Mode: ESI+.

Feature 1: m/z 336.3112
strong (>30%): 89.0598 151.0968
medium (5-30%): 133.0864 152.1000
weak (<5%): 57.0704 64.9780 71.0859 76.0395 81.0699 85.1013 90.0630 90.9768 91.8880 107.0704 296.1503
Likely Triethylene Glycol Monododecyl Ether, CCCCCCCCCCCCOCCOCCOCCO or a close isomer (C18H38O4, [M+NH4]+). Likely class: Organooxygen compounds. Eluted at 5.9 min.
Candidates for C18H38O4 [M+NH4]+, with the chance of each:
  Triethylene Glycol Monododecyl Ether, CCCCCCCCCCCCOCCOCCOCCO: 0.78
  2-[2-(2-dodecan-2-yloxyethoxy)ethoxy]ethanol, CCCCCCCCCCC(C)OCCOCCOCCO: 0.05
  2-[2-(2-dodecan-3-yloxyethoxy)ethoxy]ethanol, CCCCCCCCCC(CC)OCCOCCOCCO: 0.04
  something else: 0.13

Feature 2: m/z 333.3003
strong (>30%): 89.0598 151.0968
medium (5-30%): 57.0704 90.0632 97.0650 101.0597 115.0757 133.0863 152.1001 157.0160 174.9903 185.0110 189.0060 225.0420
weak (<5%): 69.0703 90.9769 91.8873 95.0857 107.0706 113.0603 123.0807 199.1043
Fragments: 151.0968 C6H15O4+, 115.0757 C6H11O2+, 101.0597 C5H9O2+, 97.0650 C6H9O+. Tentatively 2-[2-(2-tridecoxyethoxy)ethoxy]ethanol, CCCCCCCCCCCCCOCCOCCOCCO or a related isomer (C19H40O4, [M+H]+). Likely class: Organooxygen compounds. Eluted at 6.2 min.
Candidates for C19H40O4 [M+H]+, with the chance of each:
  2-[2-(2-tridecoxyethoxy)ethoxy]ethanol, CCCCCCCCCCCCCOCCOCCOCCO: 0.63
  something else: 0.37

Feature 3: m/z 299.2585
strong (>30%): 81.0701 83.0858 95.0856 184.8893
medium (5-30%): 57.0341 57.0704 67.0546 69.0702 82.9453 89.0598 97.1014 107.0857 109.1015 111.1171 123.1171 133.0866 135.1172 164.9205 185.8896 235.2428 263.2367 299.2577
Losses from the precursor: 2 H2O to 263.2367. The ion is C18H35O3+. Eluted at 5.9 min.

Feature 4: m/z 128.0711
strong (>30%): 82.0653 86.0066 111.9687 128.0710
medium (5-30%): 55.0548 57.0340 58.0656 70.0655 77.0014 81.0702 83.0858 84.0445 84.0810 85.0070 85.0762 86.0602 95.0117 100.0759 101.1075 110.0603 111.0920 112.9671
Losses from the precursor: H2O to 110.0603, CO to 100.0759, CO2 to 84.0810, CH2O2 to 82.0653. Assigned ions: 110.0603 C6H8NO+, 100.0759 C5H10NO+, 84.0810 C5H10N+, 84.0445 C4H6NO+, 82.0653 C5H8N+, 70.0655 C4H8N+. Ion formula probably C6H10NO2+. Eluted at 6.1 min.

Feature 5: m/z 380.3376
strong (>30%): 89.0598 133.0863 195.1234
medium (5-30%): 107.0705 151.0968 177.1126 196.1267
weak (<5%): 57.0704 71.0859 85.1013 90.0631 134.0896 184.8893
Main product ions: 195.1234 C8H19O5+, 151.0968 C6H15O4+, 107.0705 C4H11O3+. Tentatively 3,6,9,12-Tetraoxatetracosan-1-ol, CCCCCCCCCCCCOCCOCCOCCOCCO or a related isomer (C20H42O5, [M+NH4]+). Likely class: Organooxygen compounds. Eluted at 5.9 min.
Candidates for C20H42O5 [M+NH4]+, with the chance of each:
  3,6,9,12-Tetraoxatetracosan-1-ol, CCCCCCCCCCCCOCCOCCOCCOCCO: 0.69
  2-[2-[2-(2-dodecan-2-yloxyethoxy)ethoxy]ethoxy]ethanol, CCCCCCCCCCC(C)OCCOCCOCCOCCO: 0.09
  2-[2-[2-(2-dodecan-3-yloxyethoxy)ethoxy]ethoxy]ethanol, CCCCCCCCCC(CC)OCCOCCOCCOCCO: 0.06
  something else: 0.16

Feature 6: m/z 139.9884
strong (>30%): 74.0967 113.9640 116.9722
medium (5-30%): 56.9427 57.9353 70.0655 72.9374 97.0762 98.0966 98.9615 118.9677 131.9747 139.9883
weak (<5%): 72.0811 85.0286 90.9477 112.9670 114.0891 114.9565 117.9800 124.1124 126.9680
Reads as inorganic or metal-containing ion. Eluted at 6.2 min.

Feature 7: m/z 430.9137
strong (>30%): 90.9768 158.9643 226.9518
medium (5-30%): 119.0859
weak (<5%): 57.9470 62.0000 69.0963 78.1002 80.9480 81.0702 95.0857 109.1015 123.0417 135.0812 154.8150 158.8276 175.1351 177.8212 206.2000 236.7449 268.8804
Likely salt cluster ion: C6H6O12Na7+. Eluted at 6.0 min.

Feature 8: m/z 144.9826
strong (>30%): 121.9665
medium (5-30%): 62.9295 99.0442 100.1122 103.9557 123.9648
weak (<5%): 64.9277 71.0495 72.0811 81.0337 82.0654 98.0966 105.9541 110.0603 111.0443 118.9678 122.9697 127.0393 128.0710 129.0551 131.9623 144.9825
Reads as inorganic or metal-containing ion. Eluted at 6.2 min.

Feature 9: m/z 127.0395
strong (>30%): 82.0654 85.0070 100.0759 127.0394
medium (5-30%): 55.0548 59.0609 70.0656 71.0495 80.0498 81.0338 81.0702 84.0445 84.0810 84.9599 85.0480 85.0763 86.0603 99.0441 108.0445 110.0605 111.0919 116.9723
By mass alone: 99.0441 C5H7O2+, 81.0338 C5H5O+, 71.0495 C4H7O+, 55.0548 C4H7+. No confident formula. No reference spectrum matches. Eluted at 6.0 min.

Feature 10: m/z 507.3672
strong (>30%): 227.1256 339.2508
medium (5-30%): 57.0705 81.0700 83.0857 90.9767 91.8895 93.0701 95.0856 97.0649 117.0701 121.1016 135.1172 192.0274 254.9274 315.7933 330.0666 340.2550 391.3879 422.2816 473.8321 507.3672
By mass alone: 135.1172 C10H15+, 121.1016 C9H13+, 95.0856 C7H11+, 93.0701 C7H9+, 81.0700 C6H9+. No confident formula. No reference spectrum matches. Eluted at 6.3 min.

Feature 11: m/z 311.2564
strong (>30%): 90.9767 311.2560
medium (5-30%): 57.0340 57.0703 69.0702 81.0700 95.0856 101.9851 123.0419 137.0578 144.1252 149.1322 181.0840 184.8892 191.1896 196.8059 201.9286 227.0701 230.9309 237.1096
The ion is C17H36NaO3+. Another ion of the same compound would help confirm this. Eluted at 6.0 min.

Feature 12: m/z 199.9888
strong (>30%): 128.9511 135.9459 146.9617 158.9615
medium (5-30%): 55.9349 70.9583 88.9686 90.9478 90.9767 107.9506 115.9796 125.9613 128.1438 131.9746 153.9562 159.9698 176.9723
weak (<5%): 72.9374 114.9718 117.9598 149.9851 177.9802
Reads as inorganic or metal-containing ion. Eluted at 6.0 min.

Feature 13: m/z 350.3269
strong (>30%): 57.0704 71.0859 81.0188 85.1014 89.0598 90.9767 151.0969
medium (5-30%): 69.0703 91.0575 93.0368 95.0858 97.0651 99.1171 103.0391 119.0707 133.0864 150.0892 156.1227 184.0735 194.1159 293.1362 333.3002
Losses from the precursor: NH3 to 333.3002. Main product ions: 333.3002 C19H41O4+, 151.0969 C6H15O4+, 85.1014 C6H13+, 81.0188 CH5O4+, 71.0859 C5H11+, 57.0704 C4H9+. Tentatively 2-[2-(2-tridecoxyethoxy)ethoxy]ethanol, CCCCCCCCCCCCCOCCOCCOCCO or a related isomer (C19H40O4, [M+NH4]+). Likely class: Organooxygen compounds. Eluted at 6.0 min.
Candidates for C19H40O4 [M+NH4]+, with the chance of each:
  2-[2-(2-tridecoxyethoxy)ethoxy]ethanol, CCCCCCCCCCCCCOCCOCCOCCO: 0.55
  2-[2-[2-(11-methyldodecoxy)ethoxy]ethoxy]ethanol, CC(C)CCCCCCCCCCOCCOCCOCCO: 0.07
  something else: 0.38

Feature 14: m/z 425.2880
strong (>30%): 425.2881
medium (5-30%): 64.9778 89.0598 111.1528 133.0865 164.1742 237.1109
Tentatively Span 40, CCCCCCCCCCCCCCCC(=O)OCC(O)C1OCC(O)C1O or a related isomer (C22H42O6, [M+Na]+). Likely class: Fatty Acyls. Eluted at 6.2 min.
Candidates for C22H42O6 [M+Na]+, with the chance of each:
  Span 40, CCCCCCCCCCCCCCCC(=O)OCC(O)C1OCC(O)C1O: 0.62
  4-[(E)-hexadec-7-enoxy]-6-(hydroxymethyl)oxane-2,3,5-triol, CCCCCCCCC=CCCCCCCOC1C(O)C(O)OC(CO)C1O: 0.06
  something else: 0.32

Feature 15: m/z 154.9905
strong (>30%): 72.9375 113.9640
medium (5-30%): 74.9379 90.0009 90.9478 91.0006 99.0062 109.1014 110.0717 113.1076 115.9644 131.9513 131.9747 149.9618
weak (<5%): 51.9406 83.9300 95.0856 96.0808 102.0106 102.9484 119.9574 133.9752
Reads as inorganic or metal-containing ion. Eluted at 6.0 min.

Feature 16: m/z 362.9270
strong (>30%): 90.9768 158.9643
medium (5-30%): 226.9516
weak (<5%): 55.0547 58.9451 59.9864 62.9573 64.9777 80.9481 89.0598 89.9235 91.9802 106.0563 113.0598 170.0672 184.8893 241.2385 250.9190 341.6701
Likely salt cluster ion: C5H5O10Na6+. Eluted at 5.9 min.

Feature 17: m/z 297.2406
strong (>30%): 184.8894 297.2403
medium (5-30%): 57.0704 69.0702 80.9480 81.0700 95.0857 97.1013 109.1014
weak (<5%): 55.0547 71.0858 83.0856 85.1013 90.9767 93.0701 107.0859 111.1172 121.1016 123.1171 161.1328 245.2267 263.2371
By mass alone: 97.1013 C7H13+, 95.0857 C7H11+, 81.0700 C6H9+, 69.0702 C5H9+, 57.0704 C4H9+. No confident formula. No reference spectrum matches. Eluted at 6.1 min.

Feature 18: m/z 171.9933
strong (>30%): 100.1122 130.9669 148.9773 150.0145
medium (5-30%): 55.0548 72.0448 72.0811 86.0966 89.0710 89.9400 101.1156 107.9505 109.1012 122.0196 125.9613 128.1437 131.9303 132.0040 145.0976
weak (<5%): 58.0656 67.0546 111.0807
Reads as inorganic or metal-containing ion. Eluted at 5.9 min.

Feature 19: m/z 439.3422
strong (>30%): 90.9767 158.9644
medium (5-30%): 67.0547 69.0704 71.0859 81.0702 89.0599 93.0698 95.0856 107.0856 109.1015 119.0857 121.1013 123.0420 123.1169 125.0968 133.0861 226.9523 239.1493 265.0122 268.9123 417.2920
Main product ions: 123.1169 C9H15+, 95.0856 C7H11+, 81.0702 C6H9+, 67.0547 C5H7+. Ion formula probably C26H47O5+. Much of the strong signal is not assigned to this ion. Eluted at 6.2 min.

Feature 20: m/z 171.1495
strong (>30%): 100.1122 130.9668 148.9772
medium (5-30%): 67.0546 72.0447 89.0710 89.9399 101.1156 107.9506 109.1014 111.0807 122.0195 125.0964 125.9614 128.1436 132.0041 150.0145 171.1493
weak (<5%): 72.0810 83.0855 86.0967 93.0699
Main product ions: 128.1436 C8H18N+, 100.1122 C6H14N+, 89.0710 C3H9N2O+, 72.0447 C3H6NO+. Ion C9H19N2O+, likely [M+H]+ of C9H18N2O; structure open. Much of the strong signal is not assigned to this ion. Eluted at 6.0 min.

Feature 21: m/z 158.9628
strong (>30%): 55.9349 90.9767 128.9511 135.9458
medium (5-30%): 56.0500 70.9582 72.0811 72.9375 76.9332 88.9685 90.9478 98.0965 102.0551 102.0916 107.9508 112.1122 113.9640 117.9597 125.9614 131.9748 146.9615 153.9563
Reads as inorganic or metal-containing ion. Eluted at 6.1 min.

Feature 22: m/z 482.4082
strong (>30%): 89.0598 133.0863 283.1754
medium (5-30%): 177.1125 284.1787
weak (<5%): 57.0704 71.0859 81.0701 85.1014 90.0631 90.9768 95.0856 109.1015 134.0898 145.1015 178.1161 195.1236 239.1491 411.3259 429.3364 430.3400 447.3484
Ion C25H56NO7+, likely [M+NH4]+ of C25H52O7; structure open. Likely class: Organooxygen compounds. Eluted at 6.2 min.
Candidates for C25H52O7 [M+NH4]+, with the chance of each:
  CCCCCCCCCCCCCOCCOCCOCCOCCOCCOCCO: 0.27
  CCCCCCCCCCCC(C)OCCOCCOCCOCCOCCOCCO (in silico): 0.08
  something else: 0.65

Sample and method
Sample origin: Homo sapiens
Acquired on: Q Exactive
Study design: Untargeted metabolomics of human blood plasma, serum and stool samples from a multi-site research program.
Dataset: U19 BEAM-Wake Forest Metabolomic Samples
